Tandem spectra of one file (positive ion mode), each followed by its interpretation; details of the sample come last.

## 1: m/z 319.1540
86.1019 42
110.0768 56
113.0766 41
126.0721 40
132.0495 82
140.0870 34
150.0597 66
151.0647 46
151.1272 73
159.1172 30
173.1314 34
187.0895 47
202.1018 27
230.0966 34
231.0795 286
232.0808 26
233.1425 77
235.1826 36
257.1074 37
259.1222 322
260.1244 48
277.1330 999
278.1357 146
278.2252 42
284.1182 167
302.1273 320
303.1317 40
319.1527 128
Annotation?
Best ion formula, uncertain: C14H19N6O3+. A better scan would help confirm this. Estimated probability 0.72. Eluted at 171 s.
Peaks:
  187.0895 = C11H11N2O+ (loss of C3H8N4O2)
  231.0795 = C12H11N2O3+ (loss of C2H8N4)
  233.1425 = C12H17N4O+ (loss of C2H2N2O2)
  259.1222 = C13H15N4O2+ (loss of CH4N2O)
  277.1330 = C13H17N4O3+ (loss of CH2N2)
  284.1182 = C14H14N5O2+ (loss of H2O + NH3)
  302.1273 = C14H16N5O3+ (loss of NH3)
  319.1527 = C14H19N6O3+ precursor

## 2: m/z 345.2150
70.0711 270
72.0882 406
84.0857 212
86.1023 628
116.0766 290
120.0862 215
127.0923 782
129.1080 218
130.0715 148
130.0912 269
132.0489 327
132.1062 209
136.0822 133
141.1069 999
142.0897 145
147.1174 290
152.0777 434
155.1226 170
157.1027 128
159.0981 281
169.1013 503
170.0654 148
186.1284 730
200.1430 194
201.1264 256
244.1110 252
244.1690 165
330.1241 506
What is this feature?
Best ion formula, uncertain: C15H29N4O5+. A better scan would help confirm this. Some main peaks are unassigned, so the spectrum may be mixed. Eluted at 175 s.

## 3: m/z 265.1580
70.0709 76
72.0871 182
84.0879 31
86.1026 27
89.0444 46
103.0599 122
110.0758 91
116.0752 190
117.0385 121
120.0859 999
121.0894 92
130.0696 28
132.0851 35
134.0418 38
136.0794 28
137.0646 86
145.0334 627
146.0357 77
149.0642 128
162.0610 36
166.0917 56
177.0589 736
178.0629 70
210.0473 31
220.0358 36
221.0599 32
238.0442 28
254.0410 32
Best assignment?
Likely formula C14H20N2O3 ([M+H]+, ion C14H21N2O3+). Some main peaks are unassigned, so the spectrum may be mixed. Eluted at 168 s.

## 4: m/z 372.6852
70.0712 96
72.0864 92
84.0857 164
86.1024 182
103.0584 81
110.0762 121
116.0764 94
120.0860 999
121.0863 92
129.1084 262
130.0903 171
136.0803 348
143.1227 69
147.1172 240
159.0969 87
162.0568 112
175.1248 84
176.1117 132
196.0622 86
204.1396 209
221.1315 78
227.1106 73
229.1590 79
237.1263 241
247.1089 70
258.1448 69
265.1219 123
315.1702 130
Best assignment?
Fragments with one fitting formula: 121.0863 C5H13O3+. No confident formula. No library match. Eluted at 170 s.

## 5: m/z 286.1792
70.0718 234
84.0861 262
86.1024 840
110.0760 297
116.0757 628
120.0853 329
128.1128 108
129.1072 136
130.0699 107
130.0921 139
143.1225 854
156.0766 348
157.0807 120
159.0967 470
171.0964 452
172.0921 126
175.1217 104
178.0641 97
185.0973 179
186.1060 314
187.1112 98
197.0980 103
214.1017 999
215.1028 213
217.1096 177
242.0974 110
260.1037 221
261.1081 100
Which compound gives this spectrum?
Likely formula C13H23N3O4 ([M+H]+, ion C13H24N3O4+). Some main peaks are unassigned, so the spectrum may be mixed. Eluted at 172 s.

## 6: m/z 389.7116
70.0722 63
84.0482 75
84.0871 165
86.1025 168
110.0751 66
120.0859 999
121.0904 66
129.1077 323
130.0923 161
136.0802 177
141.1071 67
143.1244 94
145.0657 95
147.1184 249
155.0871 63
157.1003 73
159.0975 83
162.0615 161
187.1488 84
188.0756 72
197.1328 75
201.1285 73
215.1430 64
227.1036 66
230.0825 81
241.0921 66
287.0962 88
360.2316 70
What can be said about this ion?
Fragments with one fitting formula: 155.0871 C12H11+, 147.1184 C11H15+. No confident formula. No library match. Eluted at 172 s.

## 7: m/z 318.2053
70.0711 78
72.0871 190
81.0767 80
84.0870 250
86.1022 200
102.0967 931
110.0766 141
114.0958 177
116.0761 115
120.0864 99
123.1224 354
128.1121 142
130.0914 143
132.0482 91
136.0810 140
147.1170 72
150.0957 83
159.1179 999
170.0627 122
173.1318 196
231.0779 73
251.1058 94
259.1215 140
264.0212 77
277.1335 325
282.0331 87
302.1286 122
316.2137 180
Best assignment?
Best ion formula, uncertain: C14H28N3O5+. A better scan would help confirm this. Some main peaks are unassigned, so the spectrum may be mixed. Eluted at 175 s.

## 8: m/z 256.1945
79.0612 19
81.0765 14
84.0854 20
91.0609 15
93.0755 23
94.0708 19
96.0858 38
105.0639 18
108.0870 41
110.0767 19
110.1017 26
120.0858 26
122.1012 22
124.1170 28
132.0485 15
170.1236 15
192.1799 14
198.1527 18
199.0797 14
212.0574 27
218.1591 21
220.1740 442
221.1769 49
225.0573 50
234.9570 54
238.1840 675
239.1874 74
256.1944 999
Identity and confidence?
Best ion formula, uncertain: C14H26NO3+. A better scan would help confirm this. Eluted at 176 s.

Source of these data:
Sample origin: Mus musculus
MS platform: impact
Preparation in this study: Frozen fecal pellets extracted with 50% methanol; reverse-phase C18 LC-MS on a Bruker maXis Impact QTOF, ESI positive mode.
Treatment: uninfected control
Method: LC-MS C18 positive ESI, maXis Impact
Infection phase: post
Time: day 7 post-infection
Material: feces
Extract: 50% methanol
Latitude and longitude as deposited: 32.84 N, 117.26 W
Health: healthy
